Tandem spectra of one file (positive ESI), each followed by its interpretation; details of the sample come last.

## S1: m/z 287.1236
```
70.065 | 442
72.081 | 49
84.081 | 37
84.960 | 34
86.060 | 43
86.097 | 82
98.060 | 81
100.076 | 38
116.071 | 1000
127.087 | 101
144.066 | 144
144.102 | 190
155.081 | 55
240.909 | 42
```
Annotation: Assigned ions: 144.102 C7H14NO2+, 144.066 C6H10NO3+, 127.087 C6H11N2O+, 116.071 C5H10NO2+, 86.097 C5H12N+, 70.065 C4H8N+. Tentative composition C12H19N2O6+. Confidence 0.71. It comes off at 89 s.

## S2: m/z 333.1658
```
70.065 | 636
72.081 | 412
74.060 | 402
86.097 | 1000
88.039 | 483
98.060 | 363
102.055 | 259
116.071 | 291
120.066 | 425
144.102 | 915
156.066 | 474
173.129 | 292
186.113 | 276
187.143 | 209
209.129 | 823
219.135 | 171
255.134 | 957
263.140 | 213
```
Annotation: C14H25N2O7+; most likely C14H24N2O7 as [M+H]+. No structure assigned. Confidence 0.71. It comes off at 102 s.

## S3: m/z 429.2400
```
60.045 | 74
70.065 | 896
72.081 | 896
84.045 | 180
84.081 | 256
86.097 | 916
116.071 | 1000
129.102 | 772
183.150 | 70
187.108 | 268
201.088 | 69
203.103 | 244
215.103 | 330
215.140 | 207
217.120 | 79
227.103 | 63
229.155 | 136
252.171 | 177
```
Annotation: By mass alone: 116.071 C5H10NO2+, 86.097 C5H12N+, 84.081 C5H10N+, 72.081 C4H10N+, 70.065 C4H8N+. Often a marker: 86.097 (leucine or isoleucine immonium), 84.081 (lysine or pipecolate immonium), 70.065 (proline immonium); isomers are possible. Tentative formulas, best first: C24H33N2O5+ (100% of fragment height). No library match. It comes off at 103 s.

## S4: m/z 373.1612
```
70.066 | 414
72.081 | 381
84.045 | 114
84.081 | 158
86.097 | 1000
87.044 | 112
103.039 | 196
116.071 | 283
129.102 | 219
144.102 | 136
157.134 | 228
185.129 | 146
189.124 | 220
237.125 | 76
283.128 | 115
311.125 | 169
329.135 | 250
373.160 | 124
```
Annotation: Tentative formulas, best first: C16H25N2O8+ (100% of fragment height); C17H29N2O3S2+ (98% of fragment height). If right, neutral C16H24N2O8, [M+H]+. Under C16H25N2O8+: fragment formulas: 116.071 C5H10NO2+, 86.097 C5H12N+, 72.081 C4H10N+, 70.066 C4H8N+. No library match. It comes off at 103 s.

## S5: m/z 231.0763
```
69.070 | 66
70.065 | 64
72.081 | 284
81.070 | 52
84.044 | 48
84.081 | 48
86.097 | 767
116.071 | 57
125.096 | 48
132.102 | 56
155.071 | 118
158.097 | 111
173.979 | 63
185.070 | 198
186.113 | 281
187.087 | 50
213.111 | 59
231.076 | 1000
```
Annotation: Tentative composition C12H11N2O3+. Another ion of the same compound would help confirm this. It comes off at 106 s.

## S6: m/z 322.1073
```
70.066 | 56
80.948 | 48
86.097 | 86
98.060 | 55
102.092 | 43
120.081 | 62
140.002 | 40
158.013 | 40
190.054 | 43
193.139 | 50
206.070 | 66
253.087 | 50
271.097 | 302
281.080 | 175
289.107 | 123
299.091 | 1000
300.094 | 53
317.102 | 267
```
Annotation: Likely metal adduct ion. Confidence 0.56. It comes off at 107 s.

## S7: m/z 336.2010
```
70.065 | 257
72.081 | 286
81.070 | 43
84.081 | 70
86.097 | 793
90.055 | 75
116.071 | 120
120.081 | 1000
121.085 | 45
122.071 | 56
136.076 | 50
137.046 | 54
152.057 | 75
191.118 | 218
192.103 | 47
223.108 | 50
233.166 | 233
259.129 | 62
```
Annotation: Tentative composition C15H30NO7+. Another ion of the same compound would help confirm this. Confidence 0.53. It comes off at 108 s.

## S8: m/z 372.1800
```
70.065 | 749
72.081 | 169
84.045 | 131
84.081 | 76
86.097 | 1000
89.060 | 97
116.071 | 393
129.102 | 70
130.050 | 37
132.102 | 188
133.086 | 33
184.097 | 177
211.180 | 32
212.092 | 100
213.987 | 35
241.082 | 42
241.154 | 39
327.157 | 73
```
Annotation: Assigned ions: 184.097 C9H14NO3+, 132.102 C6H14NO2+, 116.071 C5H10NO2+, 86.097 C5H12N+, 72.081 C4H10N+, 70.065 C4H8N+. Tentative composition C21H26NO5+. Confidence 0.60. It comes off at 110 s.

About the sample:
Source given for the study: environmental samples
Mass spectrometer: Q Exactive
Study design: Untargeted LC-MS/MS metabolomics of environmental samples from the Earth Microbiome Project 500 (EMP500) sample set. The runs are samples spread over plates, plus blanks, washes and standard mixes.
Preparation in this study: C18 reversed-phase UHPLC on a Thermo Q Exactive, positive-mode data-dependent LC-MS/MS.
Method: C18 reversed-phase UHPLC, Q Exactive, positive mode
Project: EMP 500 Metabolomics
Repository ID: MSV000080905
